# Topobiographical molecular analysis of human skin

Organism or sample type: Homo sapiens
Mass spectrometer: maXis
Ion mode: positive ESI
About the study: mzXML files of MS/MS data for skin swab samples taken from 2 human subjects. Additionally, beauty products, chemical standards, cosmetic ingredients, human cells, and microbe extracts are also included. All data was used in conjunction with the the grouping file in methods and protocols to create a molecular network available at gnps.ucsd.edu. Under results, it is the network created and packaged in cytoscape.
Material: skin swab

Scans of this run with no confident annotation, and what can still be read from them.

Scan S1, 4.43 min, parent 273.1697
255.1577 23 C14H23O4+ (loss of H2O)
201.1105 60 C10H17O4+ (loss of C4H8O)
183.0999 100 C10H15O3+ (loss of C4H10O2)
165.0891 32
137.0946 30 C9H13O+
129.0551 23 C6H9O3+
121.0635 17 C8H9O+
119.0824 16
112.0475 14
111.0426 26 C6H7O2+
Identity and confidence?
Best ion formula, uncertain: C14H25O5+. (p = 0.70)

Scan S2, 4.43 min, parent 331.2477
295.2259 66 C18H31O3+ (loss of 2 H2O)
293.2072 32
277.2137 20 C18H29O2+ (loss of 3 H2O)
185.1160 20 C10H17O3+
177.0899 71 C11H13O2+
157.1199 16 C9H17O2+
149.0585 100 C9H9O2+
139.1095 18 C9H15O+
113.0956 18 C7H13O+
105.0323 24 C7H5O+
What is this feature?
Best ion formula, uncertain: C18H35O5+. Class: Fatty Acyls. (p = 0.59)

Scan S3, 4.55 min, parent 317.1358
317.1347 85 precursor
315.1569 13
263.2032 13
177.0881 41
167.1084 9
151.0680 9
150.0600 27
149.0595 100 C9H9O2+
120.0840 13
105.0323 62
Annotation?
Best ion formula, uncertain: C16H22NaO5+. (p = 0.57).
Candidates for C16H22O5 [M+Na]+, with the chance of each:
2-[2-(2,2-dimethylpropanoyloxy)ethoxy]ethyl benzoate, CC(C)(C)C(=O)OCCOCCOC(=O)c1ccccc1 (0.15)
not listed (0.85)

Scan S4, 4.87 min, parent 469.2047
469.2032 100 precursor
451.2374 8
435.2785 10
433.2620 7
349.1615 17
261.1339 28 C12H21O6+
177.0890 30
123.0389 7
119.0835 11
105.0674 9
Identity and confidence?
Best ion formula, uncertain: C21H34NaO10+. (p = 0.57)

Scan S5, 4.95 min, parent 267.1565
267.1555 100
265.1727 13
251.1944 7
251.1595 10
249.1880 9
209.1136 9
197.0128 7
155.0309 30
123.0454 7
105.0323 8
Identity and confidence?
Best ion formula, uncertain: C15H23O4+. This scan alone may not settle the call.

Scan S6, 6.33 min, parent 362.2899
273.2054 26 C15H29O4+ (loss of C4H11NO)
256.1965 18
255.1940 100
201.1114 8
163.0740 65 C10H11O2+
147.0618 7
129.0529 51 C6H9O3+
111.0429 13 C6H7O2+
106.0342 6
105.0327 25 C7H5O+
Annotation?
C19H40NO5+; most likely C19H36O5 as [M+NH4]+. No structure assigned. (p = 0.98)

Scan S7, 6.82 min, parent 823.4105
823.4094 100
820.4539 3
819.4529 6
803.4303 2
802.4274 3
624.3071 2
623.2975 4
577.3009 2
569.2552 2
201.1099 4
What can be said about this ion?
Best ion formula, uncertain: C40H64NaO16+. Another ion of the same compound would help confirm this. (p = 0.78)

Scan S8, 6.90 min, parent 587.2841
587.2820 100 precursor
463.2351 2 C25H35O8+
378.1945 3
377.1939 6
263.1274 4 C15H19O4+
244.1588 2
178.0925 5
177.0895 16
123.0411 2 C5H8NaO2+
105.0327 5 C7H5O+
Identity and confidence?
Best ion formula, uncertain: C30H44NaO10+. (p = 0.51)

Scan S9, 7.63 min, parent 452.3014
413.3141 15
313.3361 11
251.1246 5 C14H19O4+
178.1489 11
177.1462 100 C9H21O3+
129.0939 7
105.0661 19
Identity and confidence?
C25H42NO6+; most likely C25H38O6 as [M+NH4]+. No structure assigned. Class: Benzene and substituted derivatives. This scan alone may not settle the call. (p = 0.91)

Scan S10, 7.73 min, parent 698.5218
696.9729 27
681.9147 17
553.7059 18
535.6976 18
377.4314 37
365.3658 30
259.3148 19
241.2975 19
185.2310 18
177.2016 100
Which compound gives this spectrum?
Best ion formula, uncertain: C36H74NO11+. What was isolated is the M+2 isotope of that ion.

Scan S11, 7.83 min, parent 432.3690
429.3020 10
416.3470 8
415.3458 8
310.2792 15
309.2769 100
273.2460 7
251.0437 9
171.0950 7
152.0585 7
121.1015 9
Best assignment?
Best ion formula, uncertain: C24H50NO5+. Much of the strong signal is not assigned to this ion.

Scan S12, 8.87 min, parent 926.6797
923.0109 10
922.0070 9
478.3091 11
477.3087 99
456.3306 25
455.3265 94
337.1527 9
315.1706 31
196.9961 9 CH11O7P2+
175.0140 100 C6H8O4P+
What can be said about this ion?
C52H98NO8P2+; most likely C26H47O4P as [2M+NH4]+. No structure assigned. Another ion of the same compound would help confirm this. (p = 0.80)

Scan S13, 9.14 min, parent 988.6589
988.6525 77 precursor
881.4939 19
821.5457 17
535.3260 19
481.2704 23 C33H37O3+
313.2339 100 C18H33O4+
201.1109 20 C10H17O4+
129.0551 31 C6H9O3+
111.0425 27 C6H7O2+
101.0580 20 C5H9O2+
Best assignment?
Best ion formula, uncertain: C52H94NO16+. Another ion of the same compound would help confirm this. (p = 0.73)

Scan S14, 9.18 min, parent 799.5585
799.5504 25 precursor
797.5969 29
527.3555 35 C29H51O8+
401.2155 43 C20H33O8+
365.1348 31 C22H21O5+
329.1607 25 C16H25O7+
327.2522 74 C19H35O4+
255.1935 100 C15H27O3+
201.1073 32
129.0541 45 C6H9O3+
Identity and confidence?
Best ion formula, uncertain: C44H79O12+. Another ion of the same compound would help confirm this. (p = 0.51)

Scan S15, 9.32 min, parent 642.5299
608.4933 28
589.4832 46 C37H65O5+ (loss of 2 H2O + NH3)
451.3792 21 C28H51O4+
426.3169 24 C24H44NO5+
369.2629 19 C21H37O5+
351.2513 40 C21H35O4+
313.2729 100 C19H37O3+
277.2160 34 C18H29O2+
243.1701 22 C17H23O+
121.0993 21 C9H13+
Annotation?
Best ion formula, uncertain: C37H72NO7+. (p = 0.59)

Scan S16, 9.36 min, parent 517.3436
515.3483 6
378.1894 26
377.1872 100 C21H30O4P+
252.0495 10
251.0456 40
178.0905 9
177.0885 98
153.0692 7 C12H9+
152.0577 10
105.0315 23 C7H5O+
Annotation?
Best ion formula, uncertain: C31H50O4P+. (p = 0.67)

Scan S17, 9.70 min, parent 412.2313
378.2038 11
377.1974 15 C21H29O6+ (loss of H2O + NH3)
367.1466 9
273.1647 14
243.9437 9
201.1112 19 C10H17O4+
177.0901 100 C11H13O2+
175.9506 9
129.0586 8
105.0320 11 C7H5O+
What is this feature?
C21H34NO7+; most likely C21H30O7 as [M+NH4]+. No structure assigned. (p = 0.73)
